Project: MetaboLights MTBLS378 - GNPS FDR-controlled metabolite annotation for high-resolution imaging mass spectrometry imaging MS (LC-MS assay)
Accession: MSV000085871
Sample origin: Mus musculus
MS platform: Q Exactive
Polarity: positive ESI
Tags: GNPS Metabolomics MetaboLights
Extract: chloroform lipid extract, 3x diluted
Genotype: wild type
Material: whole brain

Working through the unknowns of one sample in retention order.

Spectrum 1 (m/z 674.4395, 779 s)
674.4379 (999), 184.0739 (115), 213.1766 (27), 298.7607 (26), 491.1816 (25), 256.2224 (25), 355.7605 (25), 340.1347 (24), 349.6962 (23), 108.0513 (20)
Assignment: Likely the lipid PS O-29:3 (C35H64NO9P, [M+H]+).

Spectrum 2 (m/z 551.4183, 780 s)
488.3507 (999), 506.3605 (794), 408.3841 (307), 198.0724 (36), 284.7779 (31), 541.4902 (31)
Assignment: Ion C28H60N2O6P+, likely [M+NH4]+ of C28H56NO6P; structure open. This scan alone may not settle the call. Estimated probability 0.73.
Chance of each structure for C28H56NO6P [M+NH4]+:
CCCCCCCCCCCCCC=CC(O)C(COP(=O)(O)OCC)NC(=O)CCCCCCC (in silico), p=7%
none of these, p=93%
Fragment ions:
408.3841 C26H50NO2+ (C2H10NO4P lost)
488.3507 C26H51NO5P+ (C2H9NO lost)
506.3605 C26H53NO6P+ (C2H7N lost)

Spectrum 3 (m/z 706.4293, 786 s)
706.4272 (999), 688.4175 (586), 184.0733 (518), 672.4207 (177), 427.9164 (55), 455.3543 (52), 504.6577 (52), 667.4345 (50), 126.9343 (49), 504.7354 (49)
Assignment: Best ion formula, uncertain: C35H65NO11P+.
Fragment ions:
184.0733 C5H15NO4P+
688.4175 C35H63NO10P+ (H2O lost)
706.4272 C35H65NO11P+ precursor

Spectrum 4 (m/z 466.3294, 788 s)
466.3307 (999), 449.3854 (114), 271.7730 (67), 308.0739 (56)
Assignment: Ion formula C23H49NO6P+; adduct and structure open. This scan alone may not settle the call.

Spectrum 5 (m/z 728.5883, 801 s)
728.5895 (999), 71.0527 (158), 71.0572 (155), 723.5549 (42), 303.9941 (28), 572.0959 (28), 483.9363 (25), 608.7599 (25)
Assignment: Best ion formula, uncertain: C38H82NO11+. This scan alone may not settle the call.

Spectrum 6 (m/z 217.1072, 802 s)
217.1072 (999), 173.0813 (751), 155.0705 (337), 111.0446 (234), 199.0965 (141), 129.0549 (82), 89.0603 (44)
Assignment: [M+H]+ of C10H16O5; best candidate, uncertain: Lactone G (AA-DEG), O=C1CCCCC(=O)OCCOCCO1. This scan alone may not settle the call. Estimated probability 0.58.
Chance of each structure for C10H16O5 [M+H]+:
Lactone G (AA-DEG), O=C1CCCCC(=O)OCCOCCO1, p=58%
none of these, p=42%
Fragment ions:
89.0603 C4H9O2+ (C6H8O3 lost)
111.0446 C6H7O2+ (C4H10O3 lost)
129.0549 C6H9O3+ (C4H8O2 lost)
155.0705 C8H11O3+ (C2H6O2 lost)
173.0813 C8H13O4+ (C2H4O lost)
199.0965 C10H15O4+ (H2O lost)
217.1072 C10H17O5+ precursor

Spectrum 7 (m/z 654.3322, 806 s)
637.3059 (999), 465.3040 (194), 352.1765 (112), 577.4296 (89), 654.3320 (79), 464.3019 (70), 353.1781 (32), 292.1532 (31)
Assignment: Ion C33H54NO8P2+, likely [M+NH4]+ of C33H50O8P2; structure open. This scan alone may not settle the call. Estimated probability 0.74.
Chance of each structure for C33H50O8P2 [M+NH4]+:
CC(C)(C)c1ccc(OP2(=O)OCC3(CO2)COP(=O)(Oc2ccc(C(C)(C)C)cc2C(C)(C)C)OC3)c(C(C)(C)C)c1, p=32%
CC(C)(C)c1cccc(C(C)(C)C)c1OP1(=O)OCC2(CO1)COP(=O)(Oc1c(C(C)(C)C)cccc1C(C)(C)C)OC2 (in silico), p=4%
none of these, p=64%
Fragment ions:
637.3059 C33H51O8P2+ (NH3 lost)
654.3320 C33H54NO8P2+ precursor

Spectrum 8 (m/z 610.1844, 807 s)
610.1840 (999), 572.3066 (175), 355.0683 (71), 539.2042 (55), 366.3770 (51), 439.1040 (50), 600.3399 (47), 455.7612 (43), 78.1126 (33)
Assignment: Reads as siloxane background ion. This scan alone may not settle the call. Estimated probability 0.93.

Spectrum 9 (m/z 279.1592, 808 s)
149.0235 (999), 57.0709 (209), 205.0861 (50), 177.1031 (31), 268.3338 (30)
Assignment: Ion C16H23O4+, likely [M+H]+ of C16H22O4; structure open. Likely class: Benzene and substituted derivatives. Estimated probability 1.00.
Chance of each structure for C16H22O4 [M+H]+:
Dibutyl phthalate, CCCCOC(=O)c1ccccc1C(=O)OCCCC, p=30%
Diisobutyl phthalate, CC(C)COC(=O)c1ccccc1C(=O)OCC(C)C, p=7%
none of these, p=63%
Fragment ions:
57.0709 C4H9+
149.0235 C8H5O3+ (C8H18O lost)
205.0861 C12H13O3+ (C4H10O lost)

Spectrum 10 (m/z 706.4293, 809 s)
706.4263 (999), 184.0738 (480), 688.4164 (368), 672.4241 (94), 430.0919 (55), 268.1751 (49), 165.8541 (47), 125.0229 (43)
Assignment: Best ion formula, uncertain: C35H65NO11P+.
Fragment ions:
125.0229 C6H5O3+
184.0738 C5H15NO4P+
268.1751 C11H26NO6+
688.4164 C35H63NO10P+ (H2O lost)
706.4263 C35H65NO11P+ precursor

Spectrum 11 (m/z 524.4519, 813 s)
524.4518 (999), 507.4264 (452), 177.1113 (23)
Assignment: [M+NH4]+ of C28H58O7; a weak lead is CCCCCCCCCCCCOCCOCCOCCOCCOCCOCCOCCCC or something close to it. Likely class: Organooxygen compounds. This scan alone may not settle the call. Estimated probability 0.55.
Chance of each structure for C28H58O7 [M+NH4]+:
CCCCCCCCCCCCOCCOCCOCCOCCOCCOCCOCCCC, p=55%
none of these, p=45%
Fragment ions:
507.4264 C28H59O7+ (NH3 lost)
524.4518 C28H62NO7+ precursor

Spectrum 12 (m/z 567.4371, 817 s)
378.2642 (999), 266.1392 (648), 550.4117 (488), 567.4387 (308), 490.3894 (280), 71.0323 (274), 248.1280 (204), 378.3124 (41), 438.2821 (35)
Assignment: Best ion formula, uncertain: C32H59N2O6+. This scan alone may not settle the call. Estimated probability 0.73.
Fragment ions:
248.1280 C14H18NO3+
266.1392 C14H20NO4+
378.2642 C22H36NO4+ (C10H23NO2 lost)
490.3894 C30H52NO4+ (C2H7NO2 lost)
550.4117 C32H56NO6+ (NH3 lost)
567.4387 C32H59N2O6+ precursor

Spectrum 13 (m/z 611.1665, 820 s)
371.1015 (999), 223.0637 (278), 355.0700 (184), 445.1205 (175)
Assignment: Reads as siloxane background ion. Estimated probability 0.95.

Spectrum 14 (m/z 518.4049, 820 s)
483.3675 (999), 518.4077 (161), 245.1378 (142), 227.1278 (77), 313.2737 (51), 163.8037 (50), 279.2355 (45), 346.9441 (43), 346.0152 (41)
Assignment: Best ion formula, uncertain: C28H56NO7+.
Fragment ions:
227.1278 C12H19O4+
245.1378 C12H21O5+
313.2737 C19H37O3+
483.3675 C28H51O6+ (H2O + NH3 lost)
518.4077 C28H56NO7+ precursor

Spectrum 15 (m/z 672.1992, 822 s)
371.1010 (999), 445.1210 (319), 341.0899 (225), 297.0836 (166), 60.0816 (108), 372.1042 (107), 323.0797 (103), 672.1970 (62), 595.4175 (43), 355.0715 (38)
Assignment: Reads as siloxane background ion. This scan alone may not settle the call. Estimated probability 0.93.
